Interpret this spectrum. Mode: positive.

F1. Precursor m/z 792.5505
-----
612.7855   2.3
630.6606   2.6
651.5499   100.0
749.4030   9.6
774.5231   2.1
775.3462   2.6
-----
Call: Ion formula C45H79NO8P+; adduct and structure open. Likely class: Glycerophospholipids. A better scan would help confirm this. It comes off at 83.0 min.

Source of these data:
Organism: Mus musculus
Acquired on: LTQ Orbitrap Velos
Study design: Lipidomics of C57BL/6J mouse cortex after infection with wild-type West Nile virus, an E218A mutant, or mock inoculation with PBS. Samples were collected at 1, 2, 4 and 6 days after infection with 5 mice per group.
Extract: MPLEx chloroform/methanol, lipid phase
Time: 2 days
Material: brain cortex
Strain: C57BL/6J
Treatment: West Nile virus E218A mutant
Method: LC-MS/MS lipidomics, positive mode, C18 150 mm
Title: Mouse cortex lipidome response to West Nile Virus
